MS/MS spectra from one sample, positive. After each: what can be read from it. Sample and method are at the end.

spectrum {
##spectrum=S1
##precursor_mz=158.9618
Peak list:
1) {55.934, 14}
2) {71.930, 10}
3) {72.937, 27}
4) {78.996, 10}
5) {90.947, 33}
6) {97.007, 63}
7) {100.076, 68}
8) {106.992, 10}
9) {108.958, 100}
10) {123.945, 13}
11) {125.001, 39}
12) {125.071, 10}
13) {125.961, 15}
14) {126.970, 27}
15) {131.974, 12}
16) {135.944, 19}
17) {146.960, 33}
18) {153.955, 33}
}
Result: Likely inorganic or metal-containing ion. Estimated probability 0.80. It comes off at 64 s.

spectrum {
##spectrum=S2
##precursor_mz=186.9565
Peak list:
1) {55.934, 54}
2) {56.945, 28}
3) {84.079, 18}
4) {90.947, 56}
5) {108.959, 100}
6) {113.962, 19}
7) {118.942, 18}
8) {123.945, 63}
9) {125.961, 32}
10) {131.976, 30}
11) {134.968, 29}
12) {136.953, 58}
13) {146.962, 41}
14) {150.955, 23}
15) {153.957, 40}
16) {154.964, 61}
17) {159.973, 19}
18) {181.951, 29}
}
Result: Likely inorganic or metal-containing ion. Estimated probability 0.80. It comes off at 67 s.

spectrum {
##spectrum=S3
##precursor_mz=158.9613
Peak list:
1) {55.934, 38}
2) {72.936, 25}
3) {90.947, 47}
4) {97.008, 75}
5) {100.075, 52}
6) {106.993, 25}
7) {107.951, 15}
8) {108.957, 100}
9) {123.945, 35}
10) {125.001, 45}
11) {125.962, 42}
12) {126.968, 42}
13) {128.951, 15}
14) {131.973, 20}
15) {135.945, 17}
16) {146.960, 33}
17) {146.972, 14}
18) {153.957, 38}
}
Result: Likely inorganic or metal-containing ion. Estimated probability 0.80. It comes off at 65 s.

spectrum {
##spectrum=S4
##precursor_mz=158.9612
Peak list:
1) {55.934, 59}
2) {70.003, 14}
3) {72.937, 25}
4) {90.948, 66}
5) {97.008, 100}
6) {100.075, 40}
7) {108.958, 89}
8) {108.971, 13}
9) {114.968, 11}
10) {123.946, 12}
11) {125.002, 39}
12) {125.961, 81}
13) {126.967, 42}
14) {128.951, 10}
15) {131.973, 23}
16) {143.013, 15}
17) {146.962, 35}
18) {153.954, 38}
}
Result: Likely inorganic or metal-containing ion. Estimated probability 0.80. It comes off at 66 s.

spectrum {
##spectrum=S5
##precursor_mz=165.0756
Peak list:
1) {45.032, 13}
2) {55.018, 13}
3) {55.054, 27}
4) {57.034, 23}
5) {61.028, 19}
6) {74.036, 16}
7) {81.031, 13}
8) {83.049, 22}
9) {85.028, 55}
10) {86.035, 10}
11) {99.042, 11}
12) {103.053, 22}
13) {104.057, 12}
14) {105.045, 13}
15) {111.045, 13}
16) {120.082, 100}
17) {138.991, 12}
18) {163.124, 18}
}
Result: Losses from the precursor: 3 H2O to 111.045. Low-mass fragments fit 105.045 C6H5N2+, 61.028 C2H5O2+, 55.054 C4H7+. It comes off at 52 s.

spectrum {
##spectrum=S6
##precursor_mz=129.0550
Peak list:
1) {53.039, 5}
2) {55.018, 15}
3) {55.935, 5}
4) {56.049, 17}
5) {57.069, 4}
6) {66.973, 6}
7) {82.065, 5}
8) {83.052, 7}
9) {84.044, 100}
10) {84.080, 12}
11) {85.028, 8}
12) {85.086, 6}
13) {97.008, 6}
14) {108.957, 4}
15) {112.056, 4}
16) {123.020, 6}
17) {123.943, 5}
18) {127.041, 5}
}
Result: Low-mass fragments fit 85.028 C4H5O2+, 55.018 C3H3O+, 53.039 C4H5+. It comes off at 55 s.

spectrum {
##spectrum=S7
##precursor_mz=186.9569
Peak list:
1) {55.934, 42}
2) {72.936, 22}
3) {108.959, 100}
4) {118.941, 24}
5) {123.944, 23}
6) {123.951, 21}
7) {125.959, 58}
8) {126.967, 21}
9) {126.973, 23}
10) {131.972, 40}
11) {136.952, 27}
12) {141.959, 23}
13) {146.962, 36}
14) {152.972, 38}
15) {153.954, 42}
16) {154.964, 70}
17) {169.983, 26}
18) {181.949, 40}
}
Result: Likely inorganic or metal-containing ion. Estimated probability 0.80. It comes off at 66 s.

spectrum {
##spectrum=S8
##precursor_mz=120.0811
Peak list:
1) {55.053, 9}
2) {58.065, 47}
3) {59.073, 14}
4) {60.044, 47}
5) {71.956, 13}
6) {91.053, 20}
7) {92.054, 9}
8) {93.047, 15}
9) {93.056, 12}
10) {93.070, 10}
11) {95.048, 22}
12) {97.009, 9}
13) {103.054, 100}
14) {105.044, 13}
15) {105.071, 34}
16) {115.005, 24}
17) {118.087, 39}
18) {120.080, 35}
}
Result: Ion formula C8H10N+; adduct and structure open. A better scan would help confirm this. It comes off at 60 s.

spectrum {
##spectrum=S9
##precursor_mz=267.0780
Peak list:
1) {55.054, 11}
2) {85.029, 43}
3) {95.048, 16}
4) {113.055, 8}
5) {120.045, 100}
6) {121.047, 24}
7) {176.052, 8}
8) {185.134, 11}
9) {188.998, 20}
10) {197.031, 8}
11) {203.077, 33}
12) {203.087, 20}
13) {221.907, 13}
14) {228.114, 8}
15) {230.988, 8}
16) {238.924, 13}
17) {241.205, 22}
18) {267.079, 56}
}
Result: Tentative composition C10H16N2NaO3S+. Another ion of the same compound would help confirm this. Estimated probability 0.64. It comes off at 64 s.
Peak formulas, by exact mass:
m/z 55.054 C4H7+
m/z 85.029 C4H5O2+
m/z 95.048 C4H8NaO+
m/z 120.045 C7H6NO+
m/z 176.052 C10H10NS+ loss of H6NNaO3
m/z 267.079 C10H16N2NaO3S+ precursor

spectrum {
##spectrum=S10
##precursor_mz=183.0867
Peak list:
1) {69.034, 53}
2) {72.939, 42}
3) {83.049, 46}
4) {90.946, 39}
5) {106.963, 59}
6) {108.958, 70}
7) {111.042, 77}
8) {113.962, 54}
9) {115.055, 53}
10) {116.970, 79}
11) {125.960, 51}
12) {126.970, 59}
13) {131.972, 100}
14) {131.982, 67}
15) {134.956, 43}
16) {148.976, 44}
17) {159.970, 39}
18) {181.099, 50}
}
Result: No annotation. It comes off at 69 s.

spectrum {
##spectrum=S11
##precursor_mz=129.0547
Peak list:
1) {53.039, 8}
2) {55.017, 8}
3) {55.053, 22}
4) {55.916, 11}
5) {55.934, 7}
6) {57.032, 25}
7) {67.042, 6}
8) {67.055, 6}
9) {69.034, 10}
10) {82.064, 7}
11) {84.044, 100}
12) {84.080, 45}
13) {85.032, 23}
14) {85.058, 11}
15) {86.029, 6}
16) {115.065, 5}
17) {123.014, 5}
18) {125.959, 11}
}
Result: Low-mass fragments fit 84.044 C4H6NO+, 67.055 C5H7+, 55.053 C4H7+, 53.039 C4H5+. Commonly read as 84.044 (glutamate or glutamine fragment), though other structures fit. It comes off at 53 s.

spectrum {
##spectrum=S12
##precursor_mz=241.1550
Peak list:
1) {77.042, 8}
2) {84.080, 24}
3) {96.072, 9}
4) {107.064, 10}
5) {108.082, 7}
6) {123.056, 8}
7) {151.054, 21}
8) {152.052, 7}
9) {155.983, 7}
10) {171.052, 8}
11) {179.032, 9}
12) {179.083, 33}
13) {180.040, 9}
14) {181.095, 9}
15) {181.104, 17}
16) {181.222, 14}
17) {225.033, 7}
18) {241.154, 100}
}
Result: Tentative composition C12H21N2O3+. A better scan would help confirm this. It comes off at 60 s.

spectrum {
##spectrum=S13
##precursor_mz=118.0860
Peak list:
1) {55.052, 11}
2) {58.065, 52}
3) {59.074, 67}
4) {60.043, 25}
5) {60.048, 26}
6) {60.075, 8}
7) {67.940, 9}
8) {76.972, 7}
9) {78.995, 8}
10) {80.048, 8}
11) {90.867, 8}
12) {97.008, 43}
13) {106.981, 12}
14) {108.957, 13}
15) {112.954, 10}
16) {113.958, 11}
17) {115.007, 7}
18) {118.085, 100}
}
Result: Ion formula C5H12NO2+; adduct and structure open. It comes off at 68 s.

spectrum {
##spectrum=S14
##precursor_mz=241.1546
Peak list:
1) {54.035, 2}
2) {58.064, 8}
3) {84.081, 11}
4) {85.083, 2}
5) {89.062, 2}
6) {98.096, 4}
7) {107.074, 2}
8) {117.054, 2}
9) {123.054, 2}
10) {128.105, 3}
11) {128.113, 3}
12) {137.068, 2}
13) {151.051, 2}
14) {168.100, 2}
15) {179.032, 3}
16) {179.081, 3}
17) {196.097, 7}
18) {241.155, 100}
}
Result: Tentative composition C12H21N2O3+. Estimated probability 0.68. It comes off at 59 s.
Peak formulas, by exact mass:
m/z 58.064 C3H8N+
m/z 84.081 C5H10N+
m/z 98.096 C6H12N+
m/z 107.074 C7H9N+•
m/z 117.054 C5H9O3+
m/z 179.081 C9H11N2O2+ loss of C3H10O
m/z 196.097 C10H14NO3+ loss of C2H7N
m/z 241.155 C12H21N2O3+ precursor

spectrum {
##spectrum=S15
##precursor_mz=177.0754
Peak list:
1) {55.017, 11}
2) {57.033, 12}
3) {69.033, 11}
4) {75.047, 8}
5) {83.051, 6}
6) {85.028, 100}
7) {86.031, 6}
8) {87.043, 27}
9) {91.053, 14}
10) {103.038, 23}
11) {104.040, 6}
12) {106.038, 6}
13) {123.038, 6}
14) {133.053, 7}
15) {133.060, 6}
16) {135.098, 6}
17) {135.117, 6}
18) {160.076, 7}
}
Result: Likely formula C7H12O5 ([M+H]+, ion C7H13O5+). Estimated probability 0.82. It comes off at 56 s.
Peak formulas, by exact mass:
m/z 55.017 C3H3O+
m/z 57.033 C3H5O+
m/z 69.033 C4H5O+
m/z 85.028 C4H5O2+ loss of C3H8O3
m/z 87.043 C4H7O2+ loss of C3H6O3
m/z 103.038 C4H7O3+ loss of C3H6O2

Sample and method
Species: Dictyotales
MS platform: UHPLC-ESI-MS qTof
Preparation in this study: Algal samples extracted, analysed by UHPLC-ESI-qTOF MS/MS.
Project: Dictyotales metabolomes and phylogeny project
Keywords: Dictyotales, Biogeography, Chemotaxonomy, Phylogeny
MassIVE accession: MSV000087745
